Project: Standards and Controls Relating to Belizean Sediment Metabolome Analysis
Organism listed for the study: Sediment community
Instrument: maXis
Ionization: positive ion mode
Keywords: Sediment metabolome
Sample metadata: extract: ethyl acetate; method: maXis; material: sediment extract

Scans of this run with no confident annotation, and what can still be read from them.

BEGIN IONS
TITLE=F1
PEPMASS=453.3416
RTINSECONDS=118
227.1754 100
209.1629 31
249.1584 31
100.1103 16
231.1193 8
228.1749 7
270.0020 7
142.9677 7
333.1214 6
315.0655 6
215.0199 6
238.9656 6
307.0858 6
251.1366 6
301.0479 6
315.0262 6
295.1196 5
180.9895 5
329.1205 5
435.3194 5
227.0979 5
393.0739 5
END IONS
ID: Best ion formula, uncertain: C24H45N4O4+.

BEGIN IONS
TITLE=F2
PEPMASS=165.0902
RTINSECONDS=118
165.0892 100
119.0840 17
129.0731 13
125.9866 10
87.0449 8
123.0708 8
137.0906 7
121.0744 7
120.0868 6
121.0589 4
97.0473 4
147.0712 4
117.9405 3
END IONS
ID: Precursor loses CH2O2 to 119.0840. By mass alone: 119.0840 C9H11+. No confident formula. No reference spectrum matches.

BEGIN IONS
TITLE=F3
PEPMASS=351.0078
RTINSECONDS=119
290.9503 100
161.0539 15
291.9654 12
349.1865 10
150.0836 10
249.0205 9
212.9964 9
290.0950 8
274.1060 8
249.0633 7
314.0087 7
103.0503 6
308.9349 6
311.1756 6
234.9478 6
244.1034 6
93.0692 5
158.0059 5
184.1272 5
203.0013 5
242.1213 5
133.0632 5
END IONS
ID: Likely inorganic or metal-containing ion. This scan alone may not settle the call. Estimated probability 0.69.

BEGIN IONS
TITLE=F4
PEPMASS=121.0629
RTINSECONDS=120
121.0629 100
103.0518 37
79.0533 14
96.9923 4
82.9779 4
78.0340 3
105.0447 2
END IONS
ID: Precursor loses H2O to 103.0518, C2H2O to 79.0533. By mass alone: 79.0533 C6H7+, 78.0340 C5H4N+. No confident formula. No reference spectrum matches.

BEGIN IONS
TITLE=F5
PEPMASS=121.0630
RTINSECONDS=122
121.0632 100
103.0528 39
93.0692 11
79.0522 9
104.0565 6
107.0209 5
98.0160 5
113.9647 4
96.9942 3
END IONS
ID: Precursor loses H2O to 103.0528, C2H2O to 79.0522. By mass alone: 103.0528 C8H7+, 93.0692 C7H9+. No confident formula. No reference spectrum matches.

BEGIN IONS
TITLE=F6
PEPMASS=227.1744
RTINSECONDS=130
227.1742 100 C12H23N2O2+ precursor
100.1104 20 C6H14N+
209.1634 10 C12H21N2O+
210.1668 1
101.1125 1
END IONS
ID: C12H23N2O2+; most likely C12H22N2O2 as [M+H]+. No structure assigned. This scan alone may not settle the call. Estimated probability 0.78.
Chance of each structure for C12H22N2O2 [M+H]+: 0.35 1,8-diazacyclotetradecane-2,7-dione, O=C1CCCCC(=O)NCCCCCCN1 | 0.65 something else

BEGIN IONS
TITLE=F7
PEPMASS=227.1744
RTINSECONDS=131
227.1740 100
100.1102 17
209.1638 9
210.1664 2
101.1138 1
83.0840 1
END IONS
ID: The ion is C12H23N2O2+. This scan alone may not settle the call.

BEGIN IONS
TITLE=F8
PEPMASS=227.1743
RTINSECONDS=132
227.1740 100 C12H23N2O2+ precursor
100.1106 18 C6H14N+
209.1641 8 C12H21N2O+
101.1145 1
210.1668 1
83.0834 1
END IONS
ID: [M+H]+ of C12H22N2O2; best candidate, uncertain: 1,8-diazacyclotetradecane-2,7-dione, O=C1CCCCC(=O)NCCCCCCN1. Estimated probability 0.64.
Chance of each structure for C12H22N2O2 [M+H]+: 0.64 1,8-diazacyclotetradecane-2,7-dione, O=C1CCCCC(=O)NCCCCCCN1 | 0.36 something else

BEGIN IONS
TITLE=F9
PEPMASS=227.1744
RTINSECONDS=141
227.1744 100 C12H23N2O2+ precursor
100.1106 18 C6H14N+
209.1638 9 C12H21N2O+
210.1651 1
101.1140 1
83.0834 1
END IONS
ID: [M+H]+ of C12H22N2O2; best candidate, uncertain: 1,8-diazacyclotetradecane-2,7-dione, O=C1CCCCC(=O)NCCCCCCN1. Estimated probability 0.64.
Chance of each structure for C12H22N2O2 [M+H]+: 0.64 1,8-diazacyclotetradecane-2,7-dione, O=C1CCCCC(=O)NCCCCCCN1 | 0.36 something else

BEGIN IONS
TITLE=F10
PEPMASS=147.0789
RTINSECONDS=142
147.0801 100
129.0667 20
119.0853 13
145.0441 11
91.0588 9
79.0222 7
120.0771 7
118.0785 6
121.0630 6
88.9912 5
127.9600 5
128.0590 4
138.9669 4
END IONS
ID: Precursor loses H2O to 129.0667. By mass alone: 119.0853 C9H11+. No confident formula. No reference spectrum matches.

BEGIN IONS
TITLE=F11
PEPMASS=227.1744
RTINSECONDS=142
227.1745 100 C12H23N2O2+ precursor
100.1105 17 C6H14N+
209.1644 8
101.1135 1
210.1667 1
83.0834 1
END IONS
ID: C12H23N2O2+; most likely C12H22N2O2 as [M+H]+. No structure assigned. This scan alone may not settle the call. Estimated probability 0.77.
Chance of each structure for C12H22N2O2 [M+H]+: 0.12 1,8-diazacyclotetradecane-2,7-dione, O=C1CCCCC(=O)NCCCCCCN1 | 0.88 something else

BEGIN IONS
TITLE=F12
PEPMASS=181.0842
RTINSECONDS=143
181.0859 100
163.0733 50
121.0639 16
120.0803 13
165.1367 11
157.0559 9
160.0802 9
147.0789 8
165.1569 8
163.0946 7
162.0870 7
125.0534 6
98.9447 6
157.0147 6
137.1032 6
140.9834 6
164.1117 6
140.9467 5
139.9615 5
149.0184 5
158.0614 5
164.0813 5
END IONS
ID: Precursor loses H2O to 163.0733. By mass alone: 121.0639 C8H9O+, 120.0803 C8H10N+. Possible markers: 120.0803 (phenylalanine immonium). No confident formula. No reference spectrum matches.

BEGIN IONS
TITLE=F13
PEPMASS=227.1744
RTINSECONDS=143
227.1743 100 C12H23N2O2+ precursor
100.1106 20 C6H14N+
209.1639 9 C12H21N2O+
101.1139 1
83.0842 1
210.1667 1
END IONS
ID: [M+H]+ of C12H22N2O2; best candidate, uncertain: 1,8-diazacyclotetradecane-2,7-dione, O=C1CCCCC(=O)NCCCCCCN1. Estimated probability 0.64.
Chance of each structure for C12H22N2O2 [M+H]+: 0.64 1,8-diazacyclotetradecane-2,7-dione, O=C1CCCCC(=O)NCCCCCCN1 | 0.36 something else

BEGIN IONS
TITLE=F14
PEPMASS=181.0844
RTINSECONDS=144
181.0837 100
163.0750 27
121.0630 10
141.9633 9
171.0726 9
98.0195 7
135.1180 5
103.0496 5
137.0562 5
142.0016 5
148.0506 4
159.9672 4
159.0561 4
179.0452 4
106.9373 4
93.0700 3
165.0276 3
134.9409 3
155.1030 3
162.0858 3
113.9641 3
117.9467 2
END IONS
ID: Precursor loses C2H4O2 to 121.0630. No confident formula. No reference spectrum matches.

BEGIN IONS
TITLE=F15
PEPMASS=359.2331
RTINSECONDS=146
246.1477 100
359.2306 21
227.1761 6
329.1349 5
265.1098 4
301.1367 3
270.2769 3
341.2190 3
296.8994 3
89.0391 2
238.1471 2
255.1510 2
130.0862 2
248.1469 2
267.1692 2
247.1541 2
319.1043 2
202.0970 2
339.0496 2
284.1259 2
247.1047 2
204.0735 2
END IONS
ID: Formula candidates: C21H31N2O3+, score 0.23. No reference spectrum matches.

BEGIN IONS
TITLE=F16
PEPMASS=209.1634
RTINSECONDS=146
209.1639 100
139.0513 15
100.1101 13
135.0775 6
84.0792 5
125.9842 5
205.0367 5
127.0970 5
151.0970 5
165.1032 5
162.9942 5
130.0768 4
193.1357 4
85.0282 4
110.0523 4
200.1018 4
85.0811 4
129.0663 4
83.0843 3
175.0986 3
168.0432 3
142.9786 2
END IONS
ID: Best ion formula, uncertain: C12H21N2O+. This ion alone may not settle the call.

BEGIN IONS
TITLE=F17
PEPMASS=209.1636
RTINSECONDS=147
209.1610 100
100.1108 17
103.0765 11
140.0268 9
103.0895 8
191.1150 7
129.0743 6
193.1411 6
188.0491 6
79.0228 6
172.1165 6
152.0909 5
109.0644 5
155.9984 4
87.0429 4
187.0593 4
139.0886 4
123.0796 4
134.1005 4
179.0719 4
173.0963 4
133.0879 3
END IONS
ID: By mass alone: 123.0796 C8H11O+, 109.0644 C7H9O+, 100.1108 C6H14N+. No confident formula. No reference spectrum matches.

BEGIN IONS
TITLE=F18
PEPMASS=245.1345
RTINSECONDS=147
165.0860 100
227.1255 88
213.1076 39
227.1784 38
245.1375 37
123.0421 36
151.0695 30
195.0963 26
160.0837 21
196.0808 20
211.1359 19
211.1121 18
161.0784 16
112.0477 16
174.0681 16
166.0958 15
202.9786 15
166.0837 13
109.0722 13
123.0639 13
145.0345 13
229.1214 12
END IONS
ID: Precursor loses CH4O to 213.1076. By mass alone: 166.0958 C8H12N3O+. No confident formula. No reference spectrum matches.

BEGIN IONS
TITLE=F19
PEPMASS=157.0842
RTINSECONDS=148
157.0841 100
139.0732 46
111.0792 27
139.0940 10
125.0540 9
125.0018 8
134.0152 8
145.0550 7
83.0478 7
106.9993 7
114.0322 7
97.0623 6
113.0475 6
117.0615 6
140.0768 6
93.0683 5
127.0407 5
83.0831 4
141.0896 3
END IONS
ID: Precursor loses H2O to 139.0732, CH2O2 to 111.0792, C2H4O2 to 97.0623, CH2O2 + H2O to 93.0683. No confident formula. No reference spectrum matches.

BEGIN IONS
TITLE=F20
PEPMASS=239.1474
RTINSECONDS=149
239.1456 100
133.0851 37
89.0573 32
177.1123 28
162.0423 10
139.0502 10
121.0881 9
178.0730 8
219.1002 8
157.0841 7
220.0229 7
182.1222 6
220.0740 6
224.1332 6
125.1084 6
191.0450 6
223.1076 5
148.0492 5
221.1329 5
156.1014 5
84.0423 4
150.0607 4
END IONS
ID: By mass alone: 156.1014 C8H14NO2+, 133.0851 C6H13O3+. Possible markers: 133.0851 (polyethylene glycol unit). No confident formula. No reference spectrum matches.

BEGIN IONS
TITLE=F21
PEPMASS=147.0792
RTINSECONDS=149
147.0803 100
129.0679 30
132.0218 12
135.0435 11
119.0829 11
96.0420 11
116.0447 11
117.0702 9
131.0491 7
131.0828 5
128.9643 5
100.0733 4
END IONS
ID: Precursor loses H2O to 129.0679, CO to 119.0829. No confident formula. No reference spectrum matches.

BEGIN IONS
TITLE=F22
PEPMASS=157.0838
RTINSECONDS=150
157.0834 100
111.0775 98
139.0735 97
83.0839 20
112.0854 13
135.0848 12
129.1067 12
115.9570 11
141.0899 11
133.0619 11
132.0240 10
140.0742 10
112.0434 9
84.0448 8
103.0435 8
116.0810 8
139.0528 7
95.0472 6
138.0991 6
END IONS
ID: Best ion formula, uncertain: C6H14NaO3+. This scan alone may not settle the call.
